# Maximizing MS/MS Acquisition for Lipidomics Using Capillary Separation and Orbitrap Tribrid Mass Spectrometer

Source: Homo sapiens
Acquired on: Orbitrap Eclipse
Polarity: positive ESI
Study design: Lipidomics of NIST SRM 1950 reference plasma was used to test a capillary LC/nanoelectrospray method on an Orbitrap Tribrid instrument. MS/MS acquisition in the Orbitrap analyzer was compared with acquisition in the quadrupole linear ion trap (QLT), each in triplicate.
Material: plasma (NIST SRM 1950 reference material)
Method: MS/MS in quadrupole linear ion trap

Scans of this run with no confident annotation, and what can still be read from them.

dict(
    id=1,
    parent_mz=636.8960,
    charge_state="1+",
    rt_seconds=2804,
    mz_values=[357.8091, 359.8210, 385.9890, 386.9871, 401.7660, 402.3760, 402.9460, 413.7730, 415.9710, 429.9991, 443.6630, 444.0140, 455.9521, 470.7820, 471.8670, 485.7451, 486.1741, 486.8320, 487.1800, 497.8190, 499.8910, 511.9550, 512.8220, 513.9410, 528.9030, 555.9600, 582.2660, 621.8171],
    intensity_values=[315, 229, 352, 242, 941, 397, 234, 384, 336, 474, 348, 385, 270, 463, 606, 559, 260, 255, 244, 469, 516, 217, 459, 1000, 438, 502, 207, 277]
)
Reads as inorganic or metal-containing ion. Estimated probability 0.65.

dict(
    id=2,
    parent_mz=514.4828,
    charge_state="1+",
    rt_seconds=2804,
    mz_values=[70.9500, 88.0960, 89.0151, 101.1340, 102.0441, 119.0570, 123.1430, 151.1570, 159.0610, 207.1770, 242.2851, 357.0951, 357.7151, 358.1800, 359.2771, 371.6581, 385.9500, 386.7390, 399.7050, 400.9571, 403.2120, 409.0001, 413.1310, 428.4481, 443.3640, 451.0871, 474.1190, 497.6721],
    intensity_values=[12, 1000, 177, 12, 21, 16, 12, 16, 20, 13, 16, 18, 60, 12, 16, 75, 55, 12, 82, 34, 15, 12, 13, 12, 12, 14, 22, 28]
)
Tentative composition C31H64NO4+. A better scan would help confirm this. Some main peaks are unassigned, so the spectrum may be mixed.

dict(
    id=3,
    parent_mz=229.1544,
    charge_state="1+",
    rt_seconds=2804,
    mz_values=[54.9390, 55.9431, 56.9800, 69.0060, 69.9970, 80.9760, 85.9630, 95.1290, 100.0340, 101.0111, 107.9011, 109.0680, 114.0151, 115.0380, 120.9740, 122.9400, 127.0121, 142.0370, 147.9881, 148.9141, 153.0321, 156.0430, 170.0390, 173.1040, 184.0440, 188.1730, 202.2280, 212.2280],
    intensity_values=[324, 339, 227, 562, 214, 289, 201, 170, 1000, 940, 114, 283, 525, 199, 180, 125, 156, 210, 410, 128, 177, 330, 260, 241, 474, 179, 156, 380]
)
Tentative composition C11H21N2O3+. A better scan would help confirm this. Some main peaks are unassigned, so the spectrum may be mixed.

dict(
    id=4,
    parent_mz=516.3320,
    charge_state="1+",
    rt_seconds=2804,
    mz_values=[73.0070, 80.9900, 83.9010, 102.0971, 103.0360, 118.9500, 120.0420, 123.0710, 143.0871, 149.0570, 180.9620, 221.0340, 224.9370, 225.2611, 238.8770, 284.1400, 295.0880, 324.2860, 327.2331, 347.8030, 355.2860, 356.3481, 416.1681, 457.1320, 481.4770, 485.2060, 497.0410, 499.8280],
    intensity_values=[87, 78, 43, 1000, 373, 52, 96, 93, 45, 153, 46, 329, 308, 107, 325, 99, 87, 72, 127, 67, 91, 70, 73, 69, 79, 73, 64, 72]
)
Tentative composition C30H46NO6+. A better scan would help confirm this. Some main peaks are unassigned, so the spectrum may be mixed.

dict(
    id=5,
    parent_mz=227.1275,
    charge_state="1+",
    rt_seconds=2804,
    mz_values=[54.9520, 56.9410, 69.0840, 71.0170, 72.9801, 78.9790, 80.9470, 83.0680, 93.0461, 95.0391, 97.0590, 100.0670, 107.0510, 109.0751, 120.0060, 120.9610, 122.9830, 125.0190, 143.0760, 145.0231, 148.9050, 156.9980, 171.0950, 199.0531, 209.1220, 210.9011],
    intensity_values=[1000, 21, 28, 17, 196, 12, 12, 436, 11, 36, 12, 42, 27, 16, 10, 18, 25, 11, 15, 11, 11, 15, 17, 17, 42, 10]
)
Composition C12H19O4+; not identified further. A better scan would help confirm this. Some main peaks are unassigned, so the spectrum may be mixed.

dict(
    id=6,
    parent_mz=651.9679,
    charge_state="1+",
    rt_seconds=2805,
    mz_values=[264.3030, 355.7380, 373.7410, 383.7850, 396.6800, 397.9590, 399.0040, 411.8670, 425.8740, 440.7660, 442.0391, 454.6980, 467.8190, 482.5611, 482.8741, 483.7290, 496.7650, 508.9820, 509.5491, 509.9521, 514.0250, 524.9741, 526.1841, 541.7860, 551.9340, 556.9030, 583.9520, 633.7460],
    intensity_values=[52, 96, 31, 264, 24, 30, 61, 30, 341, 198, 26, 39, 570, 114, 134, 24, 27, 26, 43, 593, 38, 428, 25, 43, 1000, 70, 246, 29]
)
Reads as inorganic or metal-containing ion. Estimated probability 0.65.

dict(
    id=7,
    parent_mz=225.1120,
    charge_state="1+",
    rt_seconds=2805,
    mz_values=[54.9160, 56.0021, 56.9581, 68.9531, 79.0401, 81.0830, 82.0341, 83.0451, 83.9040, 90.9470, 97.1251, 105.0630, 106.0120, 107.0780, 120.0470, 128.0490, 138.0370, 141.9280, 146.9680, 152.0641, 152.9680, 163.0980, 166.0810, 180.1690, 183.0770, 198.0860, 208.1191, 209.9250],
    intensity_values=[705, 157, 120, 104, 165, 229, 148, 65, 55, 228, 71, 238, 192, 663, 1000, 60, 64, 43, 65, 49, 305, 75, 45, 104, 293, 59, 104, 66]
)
Composition C12H17O4+; not identified further. A better scan would help confirm this. Some main peaks are unassigned, so the spectrum may be mixed.

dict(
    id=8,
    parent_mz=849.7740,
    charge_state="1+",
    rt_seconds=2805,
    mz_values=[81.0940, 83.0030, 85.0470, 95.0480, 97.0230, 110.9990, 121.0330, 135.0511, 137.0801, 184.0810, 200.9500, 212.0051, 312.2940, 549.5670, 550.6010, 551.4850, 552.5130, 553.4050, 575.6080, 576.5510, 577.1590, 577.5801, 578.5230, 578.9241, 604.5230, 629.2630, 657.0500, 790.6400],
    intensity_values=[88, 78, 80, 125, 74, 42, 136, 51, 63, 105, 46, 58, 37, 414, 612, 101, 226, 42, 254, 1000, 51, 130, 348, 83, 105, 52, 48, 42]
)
Tentative composition C53H102NO6+. The selected precursor is its M+1 isotope peak.

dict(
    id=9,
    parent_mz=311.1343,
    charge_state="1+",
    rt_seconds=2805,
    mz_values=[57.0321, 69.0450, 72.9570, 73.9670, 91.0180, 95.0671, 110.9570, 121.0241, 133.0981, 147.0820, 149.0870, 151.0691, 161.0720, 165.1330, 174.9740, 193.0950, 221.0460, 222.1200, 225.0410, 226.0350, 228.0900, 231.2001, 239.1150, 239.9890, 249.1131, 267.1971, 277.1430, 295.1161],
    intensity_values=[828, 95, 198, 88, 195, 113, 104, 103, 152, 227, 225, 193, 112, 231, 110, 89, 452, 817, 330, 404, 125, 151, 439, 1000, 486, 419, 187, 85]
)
Reads as siloxane background ion. A better scan would help confirm this. Estimated probability 0.93.

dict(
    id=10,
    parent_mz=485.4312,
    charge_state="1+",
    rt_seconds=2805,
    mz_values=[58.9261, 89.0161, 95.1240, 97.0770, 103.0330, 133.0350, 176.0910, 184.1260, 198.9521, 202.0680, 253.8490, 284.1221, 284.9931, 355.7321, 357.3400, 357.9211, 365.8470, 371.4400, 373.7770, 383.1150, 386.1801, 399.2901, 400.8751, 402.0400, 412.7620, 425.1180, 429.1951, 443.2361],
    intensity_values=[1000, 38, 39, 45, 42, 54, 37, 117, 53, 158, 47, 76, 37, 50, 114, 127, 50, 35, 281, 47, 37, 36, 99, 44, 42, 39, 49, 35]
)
Tentative composition C28H57N2O4+. Another ion of the same compound would help confirm this. Some main peaks are unassigned, so the spectrum may be mixed.

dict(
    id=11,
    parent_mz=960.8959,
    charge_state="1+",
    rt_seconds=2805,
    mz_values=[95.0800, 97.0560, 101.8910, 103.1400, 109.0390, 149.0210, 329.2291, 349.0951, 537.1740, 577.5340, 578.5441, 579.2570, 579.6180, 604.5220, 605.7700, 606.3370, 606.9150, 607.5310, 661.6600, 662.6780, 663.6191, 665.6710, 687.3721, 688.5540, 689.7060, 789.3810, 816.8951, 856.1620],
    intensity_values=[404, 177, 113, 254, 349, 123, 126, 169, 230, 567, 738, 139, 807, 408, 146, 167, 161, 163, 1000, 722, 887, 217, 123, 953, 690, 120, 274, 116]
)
Tentative composition C61H118NO6+.

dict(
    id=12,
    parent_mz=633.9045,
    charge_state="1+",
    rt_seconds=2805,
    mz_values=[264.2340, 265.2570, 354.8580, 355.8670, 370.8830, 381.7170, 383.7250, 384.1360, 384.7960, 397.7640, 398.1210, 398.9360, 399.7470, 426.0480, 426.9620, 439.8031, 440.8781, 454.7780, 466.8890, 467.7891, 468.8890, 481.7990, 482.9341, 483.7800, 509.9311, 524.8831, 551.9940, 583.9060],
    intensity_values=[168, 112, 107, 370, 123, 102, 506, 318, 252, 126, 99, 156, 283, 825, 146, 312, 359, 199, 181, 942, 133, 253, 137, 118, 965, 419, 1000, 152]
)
Reads as inorganic or metal-containing ion. Estimated probability 0.65.

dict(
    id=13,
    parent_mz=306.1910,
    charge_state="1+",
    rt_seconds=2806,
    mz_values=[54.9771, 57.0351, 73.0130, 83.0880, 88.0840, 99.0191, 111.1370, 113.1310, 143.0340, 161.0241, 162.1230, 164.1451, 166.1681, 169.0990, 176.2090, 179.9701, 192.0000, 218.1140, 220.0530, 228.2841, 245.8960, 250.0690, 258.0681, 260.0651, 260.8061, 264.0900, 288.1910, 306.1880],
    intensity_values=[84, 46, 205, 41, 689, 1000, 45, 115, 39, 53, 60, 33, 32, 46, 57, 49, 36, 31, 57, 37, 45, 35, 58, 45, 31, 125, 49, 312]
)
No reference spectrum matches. No formula scored well.

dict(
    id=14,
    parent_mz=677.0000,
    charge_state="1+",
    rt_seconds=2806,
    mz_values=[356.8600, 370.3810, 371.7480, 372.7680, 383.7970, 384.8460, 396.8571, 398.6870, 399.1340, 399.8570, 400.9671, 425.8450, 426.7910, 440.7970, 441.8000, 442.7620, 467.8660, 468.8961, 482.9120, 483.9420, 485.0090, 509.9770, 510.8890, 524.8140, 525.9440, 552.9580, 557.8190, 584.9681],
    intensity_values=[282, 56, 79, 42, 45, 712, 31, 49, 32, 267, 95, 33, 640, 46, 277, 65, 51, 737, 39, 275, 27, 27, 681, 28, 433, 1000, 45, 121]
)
Reads as inorganic or metal-containing ion. Estimated probability 0.65.

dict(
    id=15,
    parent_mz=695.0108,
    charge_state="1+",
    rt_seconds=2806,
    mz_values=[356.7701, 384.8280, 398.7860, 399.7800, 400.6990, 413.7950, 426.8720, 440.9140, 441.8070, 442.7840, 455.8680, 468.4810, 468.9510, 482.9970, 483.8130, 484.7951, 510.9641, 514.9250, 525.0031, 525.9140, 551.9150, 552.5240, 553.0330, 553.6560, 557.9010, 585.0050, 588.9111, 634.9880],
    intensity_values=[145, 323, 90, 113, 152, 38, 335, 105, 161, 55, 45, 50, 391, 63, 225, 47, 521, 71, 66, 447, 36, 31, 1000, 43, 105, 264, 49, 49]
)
Reads as inorganic or metal-containing ion. Estimated probability 0.65.

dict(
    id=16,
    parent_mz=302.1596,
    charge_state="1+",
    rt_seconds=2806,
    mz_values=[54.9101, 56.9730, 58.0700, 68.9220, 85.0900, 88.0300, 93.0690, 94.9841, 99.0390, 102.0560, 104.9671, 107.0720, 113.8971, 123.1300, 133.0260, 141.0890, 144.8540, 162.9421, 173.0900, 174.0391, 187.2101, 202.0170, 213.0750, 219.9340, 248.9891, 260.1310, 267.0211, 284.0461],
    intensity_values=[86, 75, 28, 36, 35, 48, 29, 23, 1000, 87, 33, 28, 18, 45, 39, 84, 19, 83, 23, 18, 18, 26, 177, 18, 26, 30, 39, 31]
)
Composition C14H24NO6+; not identified further. A better scan would help confirm this. Some main peaks are unassigned, so the spectrum may be mixed.

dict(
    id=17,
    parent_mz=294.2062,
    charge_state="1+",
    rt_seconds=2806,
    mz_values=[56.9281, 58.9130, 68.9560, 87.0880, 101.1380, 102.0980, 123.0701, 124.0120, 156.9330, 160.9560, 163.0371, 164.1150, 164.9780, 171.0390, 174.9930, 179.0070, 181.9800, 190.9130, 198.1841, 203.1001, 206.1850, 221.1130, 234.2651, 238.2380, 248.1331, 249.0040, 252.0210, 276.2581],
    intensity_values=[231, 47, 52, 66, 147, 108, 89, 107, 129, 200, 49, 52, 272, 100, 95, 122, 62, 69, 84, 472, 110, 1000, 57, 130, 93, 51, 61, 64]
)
Tentative composition C17H28NO3+. Some main peaks are unassigned, so the spectrum may be mixed.

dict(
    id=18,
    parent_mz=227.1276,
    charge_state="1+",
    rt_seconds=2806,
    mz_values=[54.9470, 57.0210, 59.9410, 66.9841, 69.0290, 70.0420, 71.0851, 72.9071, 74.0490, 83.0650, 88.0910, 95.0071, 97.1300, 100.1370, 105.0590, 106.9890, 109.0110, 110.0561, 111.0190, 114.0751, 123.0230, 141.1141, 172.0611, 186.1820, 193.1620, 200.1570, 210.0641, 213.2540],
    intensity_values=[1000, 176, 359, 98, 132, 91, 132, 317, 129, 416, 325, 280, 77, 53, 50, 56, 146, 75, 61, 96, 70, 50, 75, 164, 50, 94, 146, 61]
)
Composition C12H19O4+; not identified further. A better scan would help confirm this. Some main peaks are unassigned, so the spectrum may be mixed.

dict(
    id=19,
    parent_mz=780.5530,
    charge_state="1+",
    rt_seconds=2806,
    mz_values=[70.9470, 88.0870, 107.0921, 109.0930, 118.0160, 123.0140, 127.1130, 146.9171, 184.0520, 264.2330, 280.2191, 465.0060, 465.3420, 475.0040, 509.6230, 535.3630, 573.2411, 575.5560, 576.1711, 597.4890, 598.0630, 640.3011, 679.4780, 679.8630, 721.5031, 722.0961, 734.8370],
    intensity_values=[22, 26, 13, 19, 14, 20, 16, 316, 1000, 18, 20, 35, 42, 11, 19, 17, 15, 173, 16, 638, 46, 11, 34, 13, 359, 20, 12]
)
Tentative composition C42H80NNaO8P+. Another ion of the same compound would help confirm this.
